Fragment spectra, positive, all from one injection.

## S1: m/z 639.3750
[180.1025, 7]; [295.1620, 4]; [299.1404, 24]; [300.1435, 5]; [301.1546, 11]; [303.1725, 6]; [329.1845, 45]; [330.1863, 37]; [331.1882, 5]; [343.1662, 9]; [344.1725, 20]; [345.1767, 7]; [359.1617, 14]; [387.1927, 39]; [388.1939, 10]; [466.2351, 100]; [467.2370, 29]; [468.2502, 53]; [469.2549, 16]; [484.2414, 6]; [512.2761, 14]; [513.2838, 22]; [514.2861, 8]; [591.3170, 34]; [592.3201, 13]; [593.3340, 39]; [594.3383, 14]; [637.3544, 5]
Likely formula C35H50N4O7 ([M+H]+, ion C35H51N4O7+). RT = 292 s.
Assigned peaks: 593.3340: C33H45N4O6+ (loss of C2H6O) | 591.3170: C33H43N4O6+ (loss of C2H8O) | 513.2838: C30H41O7+ (loss of C5H10N4) | 484.2414: C26H34N3O6+ (loss of C9H17NO) | 468.2502: C26H34N3O5+ (loss of C9H17NO2) | 466.2351: C26H32N3O5+ (loss of C9H19NO2) | 343.1662: C19H23N2O4+ | 330.1863: C23H24NO+ | 329.1845: C19H25N2O3+ | 301.1546: C17H21N2O3+ | 299.1404: C17H19N2O3+ | 295.1620: C10H23N4O6+ | 180.1025: C10H14NO2+

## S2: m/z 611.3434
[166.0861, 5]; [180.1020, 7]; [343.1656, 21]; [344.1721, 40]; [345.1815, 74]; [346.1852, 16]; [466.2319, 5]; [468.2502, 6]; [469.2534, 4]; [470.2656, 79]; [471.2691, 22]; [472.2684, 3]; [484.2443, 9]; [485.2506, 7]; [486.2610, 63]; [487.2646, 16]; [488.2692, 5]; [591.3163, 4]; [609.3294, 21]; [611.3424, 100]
Likely formula C33H46N4O7 ([M+H]+, ion C33H47N4O7+). This scan alone may not settle the call. RT = 260 s.
Assigned peaks: 611.3424: C33H47N4O7+ (precursor) | 485.2506: C28H37O7+ (loss of C5H10N4) | 484.2443: C26H34N3O6+ (loss of C7H13NO) | 466.2319: C26H32N3O5+ (loss of C7H15NO2) | 345.1815: C19H25N2O4+ | 344.1721: C16H26NO7+ | 343.1656: C19H23N2O4+ | 180.1020: C10H14NO2+ | 166.0861: C9H12NO2+
Ranked candidates for C33H46N4O7 [M+H]+: CCC1C(C=C2NC(Cc3[nH]c(CC4NC(=O)C(C(C)O)=C4C)c(C)c3CCC(=O)O)=C(CCC(=O)O)C2C)NC(=O)C1C (5%) | CC=C1C(O)NC(Cc2[nH]c(C=c3[nH]c(=C(O)C4NC(=O)C(C)C4CC)c(C)c3CCC(=O)O)c(CCC(=O)O)c2C)C1C (5%) | not listed (90%)

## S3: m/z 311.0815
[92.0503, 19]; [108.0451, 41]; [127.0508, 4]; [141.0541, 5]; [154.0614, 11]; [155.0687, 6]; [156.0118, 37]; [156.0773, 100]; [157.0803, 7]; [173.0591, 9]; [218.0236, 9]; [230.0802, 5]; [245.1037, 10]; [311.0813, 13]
[M+H]+ of C12H14N4O4S, probably Sulfadimethoxine, COc1cc(NS(=O)(=O)c2ccc(N)cc2)nc(OC)n1. RT = 261 s.
Assigned peaks: 311.0813: C12H15N4O4S+ (precursor) | 245.1037: C12H13N4O2+ (loss of H2O2S) | 218.0236: C6H8N3O4S+ (piece *S(=O)(=O)Nc1cc(OC)nc(OC)n1) | 156.0773: C6H10N3O2+ (piece *Nc1cc(OC)nc(OC)n1) | 156.0118: C6H6NO2S+ (piece *S(=O)(=O)c1ccc(N)cc1) | 154.0614: C6H8N3O2+ (piece *Nc1cc(OC)nc(OC)n1) | 141.0541: C7H9O3+ (loss of C5H6N4OS) | 127.0508: C5H7N2O2+ (loss of C7H8N2O2S) | 108.0451: C6H6NO+ | 92.0503: C6H6N+ (piece *c1ccc(N)cc1)
Ranked candidates for C12H14N4O4S [M+H]+: Sulfadimethoxine, COc1cc(NS(=O)(=O)c2ccc(N)cc2)nc(OC)n1 (79%) | sulphamoprine, COc1cc(OC)nc(NS(=O)(=O)c2ccc(N)cc2)n1 (9%) | Sulfadoxine, COc1ncnc(NS(=O)(=O)c2ccc(N)cc2)c1OC (5%) | not listed (7%)

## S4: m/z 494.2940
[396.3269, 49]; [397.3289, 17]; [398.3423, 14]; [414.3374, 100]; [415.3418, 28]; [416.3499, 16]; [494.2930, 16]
Likely formula C27H43NO5S ([M+H]+, ion C27H44NO5S+). RT = 286 s.
Assigned peaks: 494.2930: C27H44NO5S+ (precursor) | 414.3374: C27H44NO2+ (loss of SO3) | 398.3423: C27H44NO+ (loss of O4S) | 396.3269: C27H42NO+ (loss of H2O4S)

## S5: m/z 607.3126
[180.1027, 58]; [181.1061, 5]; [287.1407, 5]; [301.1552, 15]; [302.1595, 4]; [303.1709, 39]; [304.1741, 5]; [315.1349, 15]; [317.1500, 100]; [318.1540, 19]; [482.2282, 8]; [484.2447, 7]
Likely formula C33H42N4O7 ([M+H]+, ion C33H43N4O7+). Class: Tetrapyrroles and derivatives. RT = 291 s.
Assigned peaks: 482.2282: C26H32N3O6+ (loss of C7H11NO) | 317.1500: C17H21N2O4+ | 315.1349: C17H19N2O4+ | 303.1709: C17H23N2O3+ | 301.1552: C17H21N2O3+ | 180.1027: C10H14NO2+

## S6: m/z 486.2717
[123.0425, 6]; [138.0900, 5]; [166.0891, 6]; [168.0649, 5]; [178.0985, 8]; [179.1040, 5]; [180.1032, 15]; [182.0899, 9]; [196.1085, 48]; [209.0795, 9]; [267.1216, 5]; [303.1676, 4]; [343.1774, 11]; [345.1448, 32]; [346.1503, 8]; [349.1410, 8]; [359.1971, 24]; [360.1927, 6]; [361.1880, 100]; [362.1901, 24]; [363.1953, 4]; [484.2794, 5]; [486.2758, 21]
[M+Na]+ of C28H37N3O3, probably Bilastine, CCOCCn1c(C2CCN(CCc3ccc(C(C)(C)C(=O)O)cc3)CC2)nc2ccccc21. This ion alone may not settle the call. RT = 266 s.
Assigned peaks: 486.2758: C28H37N3NaO3+ (precursor) | 361.1880: C21H26N2NaO2+ (loss of C7H11NO) | 360.1927: C22H27NNaO2+ (loss of C6H10N2O) | 359.1971: C23H28NaO2+ (loss of C5H9N3O) | 345.1448: C21H22NaO3+ (loss of C7H15N3) | 343.1774: C21H24N2NaO+ (loss of C7H13NO2) | 303.1676: C15H24N2NaO3+ (loss of C13H13N) | 182.0899: C6H13N3NaO2+ | 179.1040: C9H16NaO2+ | 168.0649: C8H10NO3+ | 138.0900: C6H13NNaO+

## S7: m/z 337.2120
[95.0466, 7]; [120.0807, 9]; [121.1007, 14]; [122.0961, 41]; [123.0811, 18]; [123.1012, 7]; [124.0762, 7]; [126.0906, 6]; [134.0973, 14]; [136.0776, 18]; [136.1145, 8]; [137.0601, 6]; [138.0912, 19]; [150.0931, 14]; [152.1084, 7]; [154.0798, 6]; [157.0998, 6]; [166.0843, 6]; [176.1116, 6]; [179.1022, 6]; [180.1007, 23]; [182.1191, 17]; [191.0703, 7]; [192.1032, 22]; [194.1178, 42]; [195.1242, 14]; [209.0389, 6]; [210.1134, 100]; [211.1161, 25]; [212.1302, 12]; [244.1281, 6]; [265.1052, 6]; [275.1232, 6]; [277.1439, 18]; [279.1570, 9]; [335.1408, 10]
Tentative composition C18H29N2O4+. RT = 273 s.
Assigned peaks: 279.1570: C16H23O4+ (loss of C2H6N2) | 277.1439: C16H21O4+ (loss of C2H8N2) | 210.1134: C11H16NO3+ (loss of C7H13NO) | 195.1242: C11H17NO2+• | 194.1178: C11H16NO2+ (loss of C7H13NO2) | 191.0703: C11H11O3+ (loss of C7H18N2O) | 180.1007: C10H14NO2+ (loss of C8H15NO2) | 179.1022: C6H15N2O4+ (loss of C12H14) | 138.0912: C8H12NO+ (loss of C10H17NO3) | 134.0973: C9H12N+ | 126.0906: C7H12NO+ | 124.0762: C7H10NO+ | 122.0961: C8H12N+ | 121.1007: C9H13+ | 120.0807: C8H10N+

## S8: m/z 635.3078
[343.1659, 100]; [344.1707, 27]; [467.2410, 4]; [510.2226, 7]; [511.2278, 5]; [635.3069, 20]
Tentative composition C34H43N4O8+. This scan alone may not settle the call. RT = 260 s.
Assigned peaks: 635.3069: C34H43N4O8+ (precursor) | 510.2226: C27H32N3O7+ (loss of C7H11NO) | 343.1659: C19H23N2O4+

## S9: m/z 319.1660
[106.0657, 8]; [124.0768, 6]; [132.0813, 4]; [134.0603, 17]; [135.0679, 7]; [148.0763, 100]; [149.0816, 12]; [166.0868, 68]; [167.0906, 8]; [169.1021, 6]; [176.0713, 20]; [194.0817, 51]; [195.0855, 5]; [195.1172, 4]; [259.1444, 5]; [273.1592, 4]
Likely formula C17H22N2O4 ([M+H]+, ion C17H23N2O4+). RT = 258 s.
Assigned peaks: 273.1592: C16H21N2O2+ (loss of CH2O2) | 259.1444: C15H19N2O2+ (loss of C2H4O2) | 195.1172: C15H15+ (loss of C2H8N2O4) | 194.0817: C10H12NO3+ (loss of C7H11NO) | 176.0713: C10H10NO2+ (loss of C7H13NO2) | 169.1021: C13H13+ (loss of C4H10N2O4) | 166.0868: C9H12NO2+ (loss of C8H11NO2) | 148.0763: C9H10NO+ (loss of C8H13NO3) | 134.0603: C8H8NO+ (loss of C9H15NO3) | 132.0813: C9H10N+ (loss of C8H13NO4) | 124.0768: C7H10NO+ (loss of C10H13NO3) | 106.0657: C7H8N+

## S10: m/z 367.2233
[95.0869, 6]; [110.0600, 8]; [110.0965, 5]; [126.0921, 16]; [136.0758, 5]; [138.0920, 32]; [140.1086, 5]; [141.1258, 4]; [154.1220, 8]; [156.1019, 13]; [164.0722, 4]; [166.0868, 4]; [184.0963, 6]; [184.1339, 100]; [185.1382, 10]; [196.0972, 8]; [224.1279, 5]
Likely formula C19H30N2O5 ([M+H]+, ion C19H31N2O5+). This scan alone may not settle the call. RT = 268 s.
Assigned peaks: 224.1279: C12H18NO3+ (loss of C7H13NO2) | 196.0972: C10H14NO3+ (loss of C9H17NO2) | 184.1339: C10H18NO2+ (loss of C9H13NO3) | 184.0963: C9H14NO3+ (loss of C10H17NO2) | 166.0868: C9H12NO2+ | 156.1019: C8H14NO2+ | 154.1220: C9H16NO+ | 138.0920: C8H12NO+ | 136.0758: C8H10NO+ | 126.0921: C7H12NO+ | 110.0965: C7H12N+ | 110.0600: C6H8NO+

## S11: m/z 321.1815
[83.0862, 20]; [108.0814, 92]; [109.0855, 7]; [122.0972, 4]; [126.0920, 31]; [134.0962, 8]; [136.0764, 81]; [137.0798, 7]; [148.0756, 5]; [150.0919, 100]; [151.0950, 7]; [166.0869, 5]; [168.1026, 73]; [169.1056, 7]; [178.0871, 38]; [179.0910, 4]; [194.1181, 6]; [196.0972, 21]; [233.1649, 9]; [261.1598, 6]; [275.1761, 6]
Tentative composition C17H25N2O4+. This scan alone may not settle the call. RT = 268 s.
Assigned peaks: 275.1761: C16H23N2O2+ (loss of CH2O2) | 261.1598: C15H21N2O2+ (loss of C2H4O2) | 233.1649: C14H21N2O+ (loss of C3H4O3) | 196.0972: C10H14NO3+ (loss of C7H11NO) | 194.1181: C11H16NO2+ (loss of C6H9NO2) | 178.0871: C10H12NO2+ (loss of C7H13NO2) | 168.1026: C9H14NO2+ (loss of C8H11NO2) | 166.0869: C9H12NO2+ (loss of C8H13NO2) | 150.0919: C9H12NO+ (loss of C8H13NO3) | 148.0756: C9H10NO+ (loss of C8H15NO3) | 136.0764: C8H10NO+ (loss of C9H15NO3) | 134.0962: C9H12N+ (loss of C8H13NO4) | 126.0920: C7H12NO+ (loss of C10H13NO3) | 122.0972: C8H12N+ (loss of C9H13NO4) | 108.0814: C7H10N+ | 83.0862: C6H11+

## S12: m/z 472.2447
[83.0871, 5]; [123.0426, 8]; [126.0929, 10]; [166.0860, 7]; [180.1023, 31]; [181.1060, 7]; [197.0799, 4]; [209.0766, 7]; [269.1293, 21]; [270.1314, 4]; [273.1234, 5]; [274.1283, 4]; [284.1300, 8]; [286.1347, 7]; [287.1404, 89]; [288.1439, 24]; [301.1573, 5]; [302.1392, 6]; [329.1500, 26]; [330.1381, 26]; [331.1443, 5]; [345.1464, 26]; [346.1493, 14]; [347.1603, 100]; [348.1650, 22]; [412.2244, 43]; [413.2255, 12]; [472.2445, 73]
Likely formula C25H33N3O6 ([M+H]+, ion C25H34N3O6+). RT = 292 s.
Assigned peaks: 472.2445: C25H34N3O6+ (precursor) | 412.2244: C23H30N3O4+ (loss of C2H4O2) | 347.1603: C18H23N2O5+ (loss of C7H11NO) | 329.1500: C18H21N2O4+ (loss of C7H13NO2) | 302.1392: C17H20NO4+ (loss of C8H14N2O2) | 301.1573: C22H21O+ (loss of C3H13N3O5) | 287.1404: C16H19N2O3+ (loss of C9H15NO3) | 284.1300: C17H18NO3+ (loss of C8H16N2O3) | 274.1283: C12H20NO6+ (loss of C13H14N2) | 273.1234: C15H17N2O3+ (loss of C10H17NO3) | 269.1293: C16H17N2O2+ | 180.1023: C10H14NO2+ | 166.0860: C9H12NO2+

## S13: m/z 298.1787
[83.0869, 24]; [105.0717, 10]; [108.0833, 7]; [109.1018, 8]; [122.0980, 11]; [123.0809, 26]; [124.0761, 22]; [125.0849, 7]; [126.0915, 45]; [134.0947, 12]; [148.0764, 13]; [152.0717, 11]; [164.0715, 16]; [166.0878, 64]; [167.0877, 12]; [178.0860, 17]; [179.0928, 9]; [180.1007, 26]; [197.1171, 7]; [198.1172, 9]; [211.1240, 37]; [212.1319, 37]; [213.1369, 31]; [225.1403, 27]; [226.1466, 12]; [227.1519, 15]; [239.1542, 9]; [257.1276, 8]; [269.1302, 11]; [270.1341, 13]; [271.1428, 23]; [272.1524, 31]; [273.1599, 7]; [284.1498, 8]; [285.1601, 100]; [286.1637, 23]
Small ions: 152.0717 C8H10NO2+, 124.0761 C7H10NO+, 109.1018 C8H13+. No formula scored well. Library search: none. RT = 282 s

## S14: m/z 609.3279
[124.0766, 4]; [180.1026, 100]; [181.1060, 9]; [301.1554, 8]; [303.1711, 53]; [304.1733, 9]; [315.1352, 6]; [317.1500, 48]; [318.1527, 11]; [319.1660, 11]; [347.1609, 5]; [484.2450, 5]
Likely formula C33H44N4O7 ([M+H]+, ion C33H45N4O7+). RT = 293 s.
Assigned peaks: 347.1609: C18H23N2O5+ | 319.1660: C17H23N2O4+ | 317.1500: C17H21N2O4+ | 315.1352: C17H19N2O4+ | 303.1711: C17H23N2O3+ | 301.1554: C17H21N2O3+ | 180.1026: C10H14NO2+ | 124.0766: C7H10NO+
Ranked candidates for C33H44N4O7 [M+H]+: CCC1=C(C)C(Cc2[nH]c(Cc3[nH]c(CC4NC(=O)C(C)=C4CCO)c(C)c3CCC(=O)O)c(CCC(=O)O)c2C)NC1=O (30%) | CC=C1C(=O)NC(Cc2[nH]c(Cc3[nH]c(=CC4NC(=O)C(C)C4CC)c(=CO)c3CCC(=O)O)c(CCC(=O)O)c2C)C1C (4%) | CCC1C(=O)NC(Cc2[nH]c(Cc3[nH]c(C=C4NC(=O)C(C)C4CC)c(C)c3CCC(=O)O)c(CCC(=O)O)c2C)C1=CO (4%) | not listed (62%)

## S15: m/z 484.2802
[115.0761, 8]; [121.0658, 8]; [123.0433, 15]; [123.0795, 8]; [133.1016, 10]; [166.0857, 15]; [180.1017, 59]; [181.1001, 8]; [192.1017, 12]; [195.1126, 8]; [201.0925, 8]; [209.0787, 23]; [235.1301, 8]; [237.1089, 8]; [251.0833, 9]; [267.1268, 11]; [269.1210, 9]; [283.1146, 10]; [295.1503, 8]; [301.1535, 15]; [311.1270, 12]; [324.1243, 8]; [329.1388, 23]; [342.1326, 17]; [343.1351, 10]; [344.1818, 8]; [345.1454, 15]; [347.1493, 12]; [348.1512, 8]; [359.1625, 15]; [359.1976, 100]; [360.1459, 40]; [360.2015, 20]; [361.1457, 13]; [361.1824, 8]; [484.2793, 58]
Small ions: 133.1016 C10H13+, 121.0658 C8H9O+, 115.0761 C6H11O2+. No formula scored well. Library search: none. RT = 278 s

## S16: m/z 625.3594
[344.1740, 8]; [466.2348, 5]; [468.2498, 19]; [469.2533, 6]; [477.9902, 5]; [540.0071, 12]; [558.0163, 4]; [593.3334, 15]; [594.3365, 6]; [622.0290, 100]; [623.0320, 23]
Ion formula C34H49N4O7+; adduct and structure open. This scan alone may not settle the call. Some main peaks are unassigned, so the spectrum may be mixed. RT = 279 s

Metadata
Species named by the depositors: Homo sapiens
Mass spectrometer: maXis
Method: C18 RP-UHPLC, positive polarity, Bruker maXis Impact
Extract: ethanol
Data set: CIAO C18-LC-MS/MS Positive Polarity
